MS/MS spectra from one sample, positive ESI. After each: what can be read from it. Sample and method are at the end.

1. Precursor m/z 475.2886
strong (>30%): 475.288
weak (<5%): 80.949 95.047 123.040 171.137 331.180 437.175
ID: Composition C22H44NaO9+; not identified further. Another ion of the same compound would help confirm this. Retention time: 5.5 min.

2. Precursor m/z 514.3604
strong (>30%): 171.139 [C10H19O2+]
medium (5-30%): 172.142
weak (<5%): 89.061
ID: Tentatively CCCCCCCC(=O)OCCOCCOCCOCCOCCOCCOCCOCCO (C24H48O10, [M+NH4]+). Likely class: Fatty Acyls. (p = 0.69). Retention time: 5.5 min.
Chance of each structure for C24H48O10 [M+NH4]+: 69% CCCCCCCC(=O)OCCOCCOCCOCCOCCOCCOCCOCCO; 31% other

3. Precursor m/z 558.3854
strong (>30%): 171.139 [C10H19O2+]
medium (5-30%): 172.142
weak (<5%): 133.085 [C6H13O3+]
ID: Likely CCCCCCCC(=O)OCCOCCOCCOCCOCCOCCOCCOCCOCCO (C26H52O11, [M+NH4]+). (p = 0.73). Retention time: 5.5 min.
Chance of each structure for C26H52O11 [M+NH4]+: 73% CCCCCCCC(=O)OCCOCCOCCOCCOCCOCCOCCOCCOCCO; 5% CCCCC(CC)C(=O)OCCOCCOCCOCCOCCOCCOCCOCCOCCO; 22% other

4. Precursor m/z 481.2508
strong (>30%): 401.289 [C20H42NaO6+ loss of HPO3] 481.255 [precursor]
medium (5-30%): 323.087 [C10H21NaO8P+] 402.293 463.242 [C20H41NaO8P+ loss of H2O]
weak (<5%): 80.949 146.983 209.078 237.104 251.127 295.118 307.153 339.254 351.180 383.279 [C20H40NaO5+ loss of H3PO4] 464.236 479.259
ID: Tentatively CCCCCCCCCCOCCOCCOCCOCCOCCOP(=O)(O)O or a related isomer (C20H43O9P, [M+Na]+). (p = 0.62). Retention time: 5.7 min.
Chance of each structure for C20H43O9P [M+Na]+: 62% CCCCCCCCCCOCCOCCOCCOCCOCCOP(=O)(O)O; 38% other

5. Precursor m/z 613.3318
strong (>30%): 533.367 [C26H54NaO9+ loss of HPO3] 613.332 [precursor]
medium (5-30%): 455.166 [C16H33NaO11P+] 471.328 [C24H48NaO7+] 534.372 595.324 [C26H53NaO11P+ loss of H2O]
weak (<5%): 123.043 123.078 151.072 323.088 325.168 367.111 [C12H25NaO9P+] 383.273 411.135 437.191 472.339 496.327 507.273 515.356 [C26H52NaO8+ loss of H3PO4] 535.383 596.324 611.324
ID: Likely formula C26H55O12P ([M+Na]+, ion C26H55NaO12P+). (p = 0.74). Retention time: 5.8 min.
Chance of each structure for C26H55O12P [M+Na]+: 22% CCCCCCCCCCOCCOCCOCCOCCOCCOCCOCCOCCOP(=O)(O)O (in silico); 78% other

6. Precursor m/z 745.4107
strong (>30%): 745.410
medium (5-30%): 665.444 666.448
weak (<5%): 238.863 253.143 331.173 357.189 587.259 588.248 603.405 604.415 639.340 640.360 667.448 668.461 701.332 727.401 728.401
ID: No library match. Formula: undetermined. Losses from the precursor: H2O to 727.401, HPO3 to 665.444. Retention time: 5.9 min.

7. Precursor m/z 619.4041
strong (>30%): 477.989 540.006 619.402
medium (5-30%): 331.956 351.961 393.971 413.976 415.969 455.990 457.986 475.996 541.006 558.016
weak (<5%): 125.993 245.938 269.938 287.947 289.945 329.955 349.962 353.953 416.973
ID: Best ion formula, uncertain: C30H60NaO11+. Much of the strong signal is not assigned to this ion. Retention time: 6.9 min.

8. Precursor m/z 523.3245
strong (>30%): 463.305 [C25H44NaO6+ loss of C2H4O2] 523.326 [precursor]
medium (5-30%): 123.043 159.066 [C7H11O4+] 365.267 381.301 403.281 [C23H40NaO4+] 464.304
weak (<5%): 97.104 179.070 181.082 193.084 221.113 223.101 235.131 [C12H20NaO3+] 237.111 251.092 277.140 [C14H22NaO4+] 295.154 382.309 465.308 521.288
ID: Tentatively 2,3-diacetyloxypropyl 12-acetyloxyoctadecanoate, CCCCCCC(CCCCCCCCCCC(=O)OCC(COC(C)=O)OC(C)=O)OC(C)=O or a related isomer (C27H48O8, [M+Na]+). (p = 0.51). Retention time: 8.7 min.
Chance of each structure for C27H48O8 [M+Na]+: 37% 2,3-diacetyloxypropyl 12-acetyloxyoctadecanoate, CCCCCCC(CCCCCCCCCCC(=O)OCC(COC(C)=O)OC(C)=O)OC(C)=O; 7% 1,3-diacetyloxypropan-2-yl 12-acetyloxyoctadecanoate, CCCCCCC(CCCCCCCCCCC(=O)OC(COC(C)=O)COC(C)=O)OC(C)=O; 6% CCCCCCCC(CCCCCCCCCC(=O)OCC(COC(C)=O)OC(C)=O)OC(C)=O; 3% 2,3-diacetyloxypropyl 3-acetyloxyoctadecanoate, CCCCCCCCCCCCCCCC(CC(=O)OCC(COC(C)=O)OC(C)=O)OC(C)=O; 47% other

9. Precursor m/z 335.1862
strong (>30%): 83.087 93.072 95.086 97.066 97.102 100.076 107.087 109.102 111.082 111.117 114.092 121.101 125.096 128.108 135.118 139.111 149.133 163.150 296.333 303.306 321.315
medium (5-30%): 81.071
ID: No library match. Formula candidates: C20H23N4O+ (82% of fragment height). Low-mass fragments fit 163.150 C12H19+, 149.133 C11H17+, 135.118 C10H15+, 121.101 C9H13+, 111.117 C8H15+, 111.082 C7H11O+, 109.102 C8H13+, 107.087 C8H11+, 97.102 C7H13+, 95.086 C7H11+, 83.087 C6H11+, 81.071 C6H9+. Retention time: 9.2 min.

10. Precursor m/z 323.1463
strong (>30%): 235.129 [C12H20NaO3+ loss of C3H4O3] 265.105 [C12H18NaO5+ loss of C3H6O] 323.148 [precursor]
medium (5-30%): 123.041 [C5H8NaO2+] 137.058 [C6H10NaO2+] 177.089 [C9H14NaO2+] 179.067 [C8H12NaO3+] 191.071 193.081 205.084 [C10H14NaO3+] 209.079 [C9H14NaO4+] 219.099 [C11H16NaO3+] 221.112 237.108 263.124 [C13H20NaO4+ loss of C2H4O2] 266.102 267.123 277.140 [C14H22NaO4+ loss of CH2O2] 305.140 321.130 321.164 321.197
ID: Likely formula C15H24O6 ([M+Na]+, ion C15H24NaO6+). (p = 0.86). Retention time: 10.6 min.

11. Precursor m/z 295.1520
strong (>30%): 90.977 123.042 [C5H8NaO2+] 179.069 [C8H12NaO3+] 235.094 [C11H16NaO4+ loss of C3H8O] 237.110 [C11H18NaO4+ loss of C3H6O] 293.137
medium (5-30%): 158.964 162.999 177.089 [C9H14NaO2+] 180.073 181.084 [C8H14NaO3+] 195.099 [C9H16NaO3+] 209.080 221.115 [C11H18NaO3+ loss of C3H6O2] 223.097 226.952 235.133 236.099 238.112 279.128 293.170 295.152 [precursor]
ID: Best ion formula, uncertain: C14H24NaO5+. (p = 0.80). Retention time: 11.4 min.
Chance of each structure for C14H24O5 [M+Na]+: 16% 1,2-bis[(4S)-2,2-dimethyl-1,3-dioxolan-4-yl]but-3-en-2-ol, C=CC(O)(CC1COC(C)(C)O1)C1COC(C)(C)O1; 84% other

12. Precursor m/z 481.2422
strong (>30%): 80.948 90.978 [C3NaO2+] 123.042 [C5H8NaO2+] 158.963 216.924 237.111 251.128 351.177 [C17H28NaO6+] 479.261
medium (5-30%): 121.063 [C6H10NaO+] 137.059 179.066 179.104 [C9H16NaO2+] 181.083 [C8H14NaO3+] 208.893 218.919 226.950 253.103 265.103 [C12H18NaO5+] 295.114 [C13H20NaO6+] 295.149 349.162 [C17H26NaO6+]
ID: Likely formula C23H38O9 ([M+Na]+, ion C23H38NaO9+). A better scan would help confirm this. (p = 0.73). Retention time: 12.1 min.

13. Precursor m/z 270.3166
strong (>30%): 270.317 [precursor]
medium (5-30%): 186.223 [C12H28N+ loss of C6H12]
weak (<5%): 100.076 103.133 114.131 124.089 184.207 [C12H26N+ loss of C6H14] 210.150 230.139 254.246 268.141
ID: Best ion formula, uncertain: C18H40N+. (p = 0.83). Retention time: 12.1 min.

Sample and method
Source given for the study: fish gut microbiome
Mass spectrometer: maXis
Material: gut microbiome culture with seaweed
Method: maXis LC-MS/MS
Study: Seaweed Digestion Cultures
MassIVE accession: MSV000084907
